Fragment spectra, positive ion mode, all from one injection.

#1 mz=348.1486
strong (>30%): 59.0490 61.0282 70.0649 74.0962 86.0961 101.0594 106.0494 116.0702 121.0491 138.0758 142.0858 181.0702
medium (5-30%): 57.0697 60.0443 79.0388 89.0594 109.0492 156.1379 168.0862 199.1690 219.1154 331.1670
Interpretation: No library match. Candidate ion formulas, none certain: C11H26NO11+, score 0.55. Under C11H26NO11+: fragment formulas: 181.0702 C6H13O6+, 168.0862 C5H14NO5+, 156.1379 C9H18NO+, 121.0491 C4H9O4+, 109.0492 C3H9O4+, 101.0594 C5H9O2+, 89.0594 C4H9O2+, 79.0388 C2H7O3+, 61.0282 C2H5O2+, 59.0490 C3H7O+, 57.0697 C4H9+. Mass differences fit C6H12O6 to 168.0862. Elutes at 10.1 min.

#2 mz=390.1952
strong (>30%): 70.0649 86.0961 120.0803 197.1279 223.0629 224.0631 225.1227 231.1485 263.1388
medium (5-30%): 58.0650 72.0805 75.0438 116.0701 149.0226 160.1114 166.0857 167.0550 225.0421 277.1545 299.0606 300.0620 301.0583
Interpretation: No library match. No confident formula. Small ions: 166.0857 C9H12NO2+, 160.1114 C11H14N+, 120.0803 C8H10N+, 116.0701 C5H10NO2+, 86.0961 C5H12N+, 75.0438 C3H7O2+, 72.0805 C4H10N+, 70.0649 C4H8N+, 58.0650 C3H8N+. Commonly read as 120.0803 (phenylalanine immonium), 86.0961 (leucine or isoleucine immonium), 70.0649 (proline immonium), though other structures fit. Elutes at 10.3 min.

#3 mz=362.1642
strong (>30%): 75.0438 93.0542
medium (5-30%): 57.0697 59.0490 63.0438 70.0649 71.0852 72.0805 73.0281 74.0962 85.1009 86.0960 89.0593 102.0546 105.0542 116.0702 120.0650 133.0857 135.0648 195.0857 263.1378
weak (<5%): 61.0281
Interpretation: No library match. Candidate ion formulas, none certain: C12H28NO11+, score 0.86. Under C12H28NO11+: peaks explained: 195.0857 C7H15O6+, 135.0648 C5H11O4+, 133.0857 C6H13O3+, 105.0542 C4H9O3+, 93.0542 C3H9O3+, 89.0593 C4H9O2+, 85.1009 C6H13+, 75.0438 C3H7O2+, 73.0281 C3H5O2+, 71.0852 C5H11+, 63.0438 C2H7O2+, 61.0281 C2H5O2+, 59.0490 C3H7O+, 57.0697 C4H9+. Elutes at 10.2 min.

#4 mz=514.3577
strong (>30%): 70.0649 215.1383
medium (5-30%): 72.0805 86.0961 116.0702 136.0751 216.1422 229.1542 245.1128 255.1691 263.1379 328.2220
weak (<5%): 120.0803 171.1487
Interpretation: Likely formula C25H44N4O6 ([M+NH4]+, ion C25H48N5O6+). Elutes at 10.1 min.
Fragment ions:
m/z 70.0649 C4H8N+
m/z 72.0805 C4H10N+
m/z 86.0961 C5H12N+
m/z 116.0702 C5H10NO2+
m/z 120.0803 C8H10N+
m/z 136.0751 C8H10NO+
m/z 171.1487 C9H19N2O+
m/z 215.1383 C10H19N2O3+
m/z 229.1542 C11H21N2O3+
m/z 245.1128 C10H17N2O5+
m/z 255.1691 C13H23N2O3+
m/z 263.1379 C14H19N2O3+
m/z 328.2220 C16H30N3O4+ (C9H18N2O2 lost)

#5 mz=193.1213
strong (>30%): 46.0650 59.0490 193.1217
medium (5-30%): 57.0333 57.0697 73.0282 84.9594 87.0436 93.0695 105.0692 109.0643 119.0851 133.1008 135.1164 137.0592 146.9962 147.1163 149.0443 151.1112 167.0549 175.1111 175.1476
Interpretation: Likely formula C12H16O2 ([M+H]+, ion C12H17O2+). Elutes at 10.1 min.
Fragment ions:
m/z 57.0333 C3H5O+ (C9H12O lost)
m/z 57.0697 C4H9+ (C8H8O2 lost)
m/z 59.0490 C3H7O+ (C9H10O lost)
m/z 73.0282 C3H5O2+ (C9H12 lost)
m/z 87.0436 C4H7O2+ (C8H10 lost)
m/z 93.0695 C7H9+ (C5H8O2 lost)
m/z 105.0692 C8H9+ (C4H8O2 lost)
m/z 109.0643 C7H9O+ (C5H8O lost)
m/z 119.0851 C9H11+ (C3H6O2 lost)
m/z 133.1008 C10H13+ (C2H4O2 lost)
m/z 135.1164 C10H15+ (C2H2O2 lost)
m/z 137.0592 C8H9O2+ (C4H8 lost)
m/z 147.1163 C11H15+ (CH2O2 lost)
m/z 151.1112 C10H15O+ (C2H2O lost)
m/z 175.1111 C12H15O+ (H2O lost)
m/z 193.1217 precursor

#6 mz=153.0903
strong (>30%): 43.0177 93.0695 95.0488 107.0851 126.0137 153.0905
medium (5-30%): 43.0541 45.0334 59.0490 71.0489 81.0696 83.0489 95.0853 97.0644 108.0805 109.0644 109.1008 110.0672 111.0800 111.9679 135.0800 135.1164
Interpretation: Likely formula C9H12O2 ([M+H]+, ion C9H13O2+). Elutes at 10.2 min.
Fragment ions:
m/z 43.0177 C2H3O+ (C7H10O lost)
m/z 43.0541 C3H7+ (C6H6O2 lost)
m/z 45.0334 C2H5O+ (C7H8O lost)
m/z 59.0490 C3H7O+ (C6H6O lost)
m/z 71.0489 C4H7O+ (C5H6O lost)
m/z 81.0696 C6H9+ (C3H4O2 lost)
m/z 83.0489 C5H7O+ (C4H6O lost)
m/z 93.0695 C7H9+ (C2H4O2 lost)
m/z 95.0488 C6H7O+ (C3H6O lost)
m/z 95.0853 C7H11+ (C2H2O2 lost)
m/z 97.0644 C6H9O+ (C3H4O lost)
m/z 107.0851 C8H11+ (CH2O2 lost)
m/z 109.0644 C7H9O+ (C2H4O lost)
m/z 109.1008 C8H13+ (CO2 lost)
m/z 111.0800 C7H11O+ (C2H2O lost)
m/z 135.0800 C9H11O+ (H2O lost)
m/z 153.0905 precursor

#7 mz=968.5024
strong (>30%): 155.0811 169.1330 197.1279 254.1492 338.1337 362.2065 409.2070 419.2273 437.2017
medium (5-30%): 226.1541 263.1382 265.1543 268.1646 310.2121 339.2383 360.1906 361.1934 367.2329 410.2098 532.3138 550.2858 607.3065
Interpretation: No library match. No confident formula. Small ions: 169.1330 C9H17N2O+, 155.0811 C7H11N2O2+. Elutes at 10.3 min.

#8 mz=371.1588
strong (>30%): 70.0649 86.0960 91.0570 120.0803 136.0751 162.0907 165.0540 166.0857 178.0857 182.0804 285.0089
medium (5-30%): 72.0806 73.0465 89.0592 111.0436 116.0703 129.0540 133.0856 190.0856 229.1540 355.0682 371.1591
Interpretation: Tentatively CC(=O)NC(Cc1ccccc1)C(=O)NC(Cc1ccc(O)cc1)C(=O)O or a related isomer (C20H22N2O5, [M+H]+). Likely class: Carboxylic acids and derivatives. Elutes at 10.3 min.
Fragment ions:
m/z 70.0649 C4H8N+
m/z 72.0806 C4H10N+
m/z 86.0960 C5H12N+
m/z 111.0436 C6H7O2+
m/z 116.0703 C5H10NO2+
m/z 120.0803 C8H10N+
m/z 129.0540 C6H9O3+
m/z 136.0751 C8H10NO+
m/z 162.0907 C10H12NO+
m/z 165.0540 C9H9O3+
m/z 166.0857 C9H12NO2+
m/z 178.0857 C10H12NO2+ (C10H11NO3 lost)
m/z 182.0804 C9H12NO3+ (C11H11NO2 lost)
m/z 190.0856 C11H12NO2+ (C9H11NO3 lost)
m/z 371.1591 precursor
Ranked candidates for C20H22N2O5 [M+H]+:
CC(=O)NC(Cc1ccccc1)C(=O)NC(Cc1ccc(O)cc1)C(=O)O 0.16
other 0.84

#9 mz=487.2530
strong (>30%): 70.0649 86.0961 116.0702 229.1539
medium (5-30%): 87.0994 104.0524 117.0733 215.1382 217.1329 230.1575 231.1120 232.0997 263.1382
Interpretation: Ion formula probably C25H35N4O6+. Elutes at 10.3 min.
Fragment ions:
m/z 70.0649 C4H8N+
m/z 86.0961 C5H12N+
m/z 116.0702 C5H10NO2+
m/z 215.1382 C10H19N2O3+
m/z 217.1329 C13H17N2O+
m/z 229.1539 C11H21N2O3+
m/z 231.1120 C13H15N2O2+
m/z 263.1382 C14H19N2O3+
Ranked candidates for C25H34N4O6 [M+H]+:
CC(C)CC(NC(=O)C(Cc1ccccc1)NC(=O)C1CCC(=O)N1)C(=O)N1CCCC1C(=O)O (in silico) 0.14
other 0.86

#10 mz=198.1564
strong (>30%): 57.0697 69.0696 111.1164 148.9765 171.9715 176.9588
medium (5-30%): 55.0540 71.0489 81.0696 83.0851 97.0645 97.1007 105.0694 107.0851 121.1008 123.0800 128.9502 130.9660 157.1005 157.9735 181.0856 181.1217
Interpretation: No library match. No confident formula. Small ions: 57.0697 C4H9+. Elutes at 10.1 min.

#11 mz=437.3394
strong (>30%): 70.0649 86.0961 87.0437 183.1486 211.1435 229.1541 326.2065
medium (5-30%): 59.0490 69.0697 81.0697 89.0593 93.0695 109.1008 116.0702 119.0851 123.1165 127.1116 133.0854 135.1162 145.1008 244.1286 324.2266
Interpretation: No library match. No confident formula. Small ions: 145.1008 C11H13+, 135.1162 C10H15+, 133.0854 C6H13O3+, 127.1116 C8H15O+, 123.1165 C9H15+, 119.0851 C9H11+, 116.0702 C5H10NO2+, 109.1008 C8H13+, 93.0695 C7H9+, 89.0593 C4H9O2+, 87.0437 C4H7O2+, 86.0961 C5H12N+, 81.0697 C6H9+, 70.0649 C4H8N+, 69.0697 C5H9+, 59.0490 C3H7O+. Commonly read as 89.0593 (polyethylene glycol unit), 86.0961 (leucine or isoleucine immonium), 70.0649 (proline immonium), though other structures fit. Elutes at 10.2 min.

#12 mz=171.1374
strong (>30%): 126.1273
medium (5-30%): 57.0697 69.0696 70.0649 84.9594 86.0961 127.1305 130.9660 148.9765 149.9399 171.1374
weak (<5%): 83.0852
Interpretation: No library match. No confident formula. Small ions: 126.1273 C8H16N+, 69.0696 C5H9+, 57.0697 C4H9+. Elutes at 10.3 min.

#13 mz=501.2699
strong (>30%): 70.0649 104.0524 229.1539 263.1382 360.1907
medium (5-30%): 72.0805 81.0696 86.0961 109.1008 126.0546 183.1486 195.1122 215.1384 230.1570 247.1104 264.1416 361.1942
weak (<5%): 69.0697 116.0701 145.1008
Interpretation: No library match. No confident formula. Small ions: 126.0546 C6H8NO2+, 109.1008 C8H13+, 86.0961 C5H12N+, 81.0696 C6H9+, 72.0805 C4H10N+, 70.0649 C4H8N+. Commonly read as 70.0649 (proline immonium), though other structures fit. Elutes at 10.4 min.

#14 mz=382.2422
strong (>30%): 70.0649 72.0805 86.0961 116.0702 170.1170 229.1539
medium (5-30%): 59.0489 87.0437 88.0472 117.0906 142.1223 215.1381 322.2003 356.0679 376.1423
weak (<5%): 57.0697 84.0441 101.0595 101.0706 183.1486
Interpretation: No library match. Candidate ion formulas, none certain: C17H36NO8+, score 0.46. Small ions: 170.1170 C9H16NO2+, 142.1223 C8H16NO+, 117.0906 C6H13O2+, 116.0702 C5H10NO2+, 87.0437 C4H7O2+, 86.0961 C5H12N+, 72.0805 C4H10N+, 70.0649 C4H8N+, 59.0489 C3H7O+. Commonly read as 86.0961 (leucine or isoleucine immonium), 70.0649 (proline immonium), though other structures fit. Elutes at 10.1 min.

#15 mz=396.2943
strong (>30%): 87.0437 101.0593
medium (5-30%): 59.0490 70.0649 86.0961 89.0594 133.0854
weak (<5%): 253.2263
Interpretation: Likely formula C19H38O7 ([M+NH4]+, ion C19H42NO7+). Elutes at 10.5 min.
Fragment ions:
m/z 59.0490 C3H7O+
m/z 87.0437 C4H7O2+
m/z 89.0594 C4H9O2+
m/z 101.0593 C5H9O2+
m/z 133.0854 C6H13O3+

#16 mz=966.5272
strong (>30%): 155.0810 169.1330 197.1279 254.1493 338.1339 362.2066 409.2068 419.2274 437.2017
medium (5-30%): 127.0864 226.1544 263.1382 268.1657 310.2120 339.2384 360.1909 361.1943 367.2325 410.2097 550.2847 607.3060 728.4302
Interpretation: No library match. No confident formula. Small ions: 169.1330 C9H17N2O+, 155.0810 C7H11N2O2+, 127.0864 C6H11N2O+. Elutes at 10.3 min.

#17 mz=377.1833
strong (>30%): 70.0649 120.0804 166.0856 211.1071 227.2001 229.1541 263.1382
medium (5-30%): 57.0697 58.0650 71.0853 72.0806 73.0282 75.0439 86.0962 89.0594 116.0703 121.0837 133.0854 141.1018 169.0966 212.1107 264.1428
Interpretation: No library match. No confident formula. Small ions: 169.0966 C8H13N2O2+, 166.0856 C9H12NO2+, 141.1018 C7H13N2O+, 133.0854 C6H13O3+, 120.0804 C8H10N+, 116.0703 C5H10NO2+, 89.0594 C4H9O2+, 86.0962 C5H12N+, 75.0439 C3H7O2+, 73.0282 C3H5O2+, 72.0806 C4H10N+, 71.0853 C5H11+, 70.0649 C4H8N+, 58.0650 C3H8N+, 57.0697 C4H9+. Commonly read as 120.0804 (phenylalanine immonium), 70.0649 (proline immonium), though other structures fit. Elutes at 10.1 min.

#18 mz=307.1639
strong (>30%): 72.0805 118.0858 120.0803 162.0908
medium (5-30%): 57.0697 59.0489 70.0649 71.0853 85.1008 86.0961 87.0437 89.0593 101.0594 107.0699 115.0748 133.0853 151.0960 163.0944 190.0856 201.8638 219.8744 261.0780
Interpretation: Likely acetyl-phenylalanylvaline, CC(=O)NC(Cc1ccccc1)C(=O)NC(C(=O)O)C(C)C or a close isomer (C16H22N2O4, [M+H]+). Likely class: Carboxylic acids and derivatives. Elutes at 10.5 min.
Fragment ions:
m/z 57.0697 C4H9+
m/z 59.0489 C3H7O+
m/z 70.0649 C4H8N+
m/z 71.0853 C5H11+
m/z 72.0805 C4H10N+
m/z 85.1008 C6H13+
m/z 86.0961 C5H12N+
m/z 87.0437 C4H7O2+
m/z 101.0594 C5H9O2+
m/z 107.0699 C4H11O3+
m/z 115.0748 C6H11O2+ (C10H12N2O2 lost)
m/z 118.0858 C5H12NO2+ (C11H11NO2 lost)
m/z 120.0803 C8H10N+ (C8H13NO4 lost)
m/z 151.0960 C6H15O4+ (C10H8N2 lost)
m/z 162.0908 C10H12NO+ (C6H11NO3 lost)
m/z 190.0856 C11H12NO2+ (C5H11NO2 lost)

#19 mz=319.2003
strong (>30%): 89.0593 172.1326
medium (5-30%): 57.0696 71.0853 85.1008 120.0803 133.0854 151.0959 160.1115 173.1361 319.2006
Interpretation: Likely formula C18H26N2O3 ([M+H]+, ion C18H27N2O3+). Elutes at 10.2 min.
Fragment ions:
m/z 57.0696 C4H9+
m/z 71.0853 C5H11+
m/z 85.1008 C6H13+
m/z 120.0803 C8H10N+ (C10H17NO3 lost)
m/z 160.1115 C11H14N+ (C7H13NO3 lost)
m/z 172.1326 C9H18NO2+ (C9H9NO lost)
m/z 319.2006 precursor

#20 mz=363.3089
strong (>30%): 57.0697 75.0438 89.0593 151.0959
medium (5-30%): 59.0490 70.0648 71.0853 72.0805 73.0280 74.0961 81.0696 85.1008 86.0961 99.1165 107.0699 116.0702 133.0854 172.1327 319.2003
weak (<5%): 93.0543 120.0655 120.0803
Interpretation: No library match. No confident formula. Small ions: 151.0959 C6H15O4+, 133.0854 C6H13O3+, 116.0702 C5H10NO2+, 107.0699 C4H11O3+, 99.1165 C7H15+, 89.0593 C4H9O2+, 86.0961 C5H12N+, 85.1008 C6H13+, 81.0696 C6H9+, 75.0438 C3H7O2+, 74.0961 C4H12N+, 73.0280 C3H5O2+, 72.0805 C4H10N+, 71.0853 C5H11+, 70.0648 C4H8N+, 59.0490 C3H7O+, 57.0697 C4H9+. Commonly read as 133.0854 (polyethylene glycol unit), 89.0593 (polyethylene glycol unit), 70.0648 (proline immonium), though other structures fit. Elutes at 10.2 min.

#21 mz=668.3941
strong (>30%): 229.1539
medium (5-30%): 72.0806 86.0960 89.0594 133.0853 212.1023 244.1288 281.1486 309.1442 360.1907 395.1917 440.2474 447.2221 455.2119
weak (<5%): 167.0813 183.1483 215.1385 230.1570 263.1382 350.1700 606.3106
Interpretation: Ion formula probably C31H54N7O9+. Elutes at 10.1 min.
Fragment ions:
m/z 72.0806 C4H10N+
m/z 86.0960 C5H12N+
m/z 167.0813 C8H11N2O2+
m/z 183.1483 C10H19N2O+
m/z 212.1023 C9H14N3O3+
m/z 215.1385 C10H19N2O3+
m/z 229.1539 C11H21N2O3+
m/z 263.1382 C14H19N2O3+
m/z 281.1486 C14H21N2O4+
m/z 350.1700 C17H24N3O5+
m/z 395.1917 C18H27N4O6+
m/z 440.2474 C20H34N5O6+
m/z 447.2221 C22H31N4O6+
m/z 455.2119 C20H31N4O8+

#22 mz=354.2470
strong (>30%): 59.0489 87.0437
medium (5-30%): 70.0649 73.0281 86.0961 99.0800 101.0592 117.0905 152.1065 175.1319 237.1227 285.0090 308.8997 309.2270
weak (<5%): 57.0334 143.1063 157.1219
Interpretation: Ion formula probably C16H36NO7+. Elutes at 10.3 min.
Fragment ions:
m/z 57.0334 C3H5O+
m/z 59.0489 C3H7O+
m/z 73.0281 C3H5O2+
m/z 87.0437 C4H7O2+
m/z 99.0800 C6H11O+
m/z 101.0592 C5H9O2+
m/z 117.0905 C6H13O2+
m/z 143.1063 C8H15O2+
m/z 152.1065 C9H14NO+
m/z 157.1219 C9H17O2+ (C7H19NO5 lost)
m/z 175.1319 C9H19O3+ (C7H17NO4 lost)
m/z 309.2270 C15H33O6+ (CH3NO lost)

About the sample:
Source: Archangium primigenium
MS platform: Orbitrap Fusion
Method: Orbitrap Fusion
Study: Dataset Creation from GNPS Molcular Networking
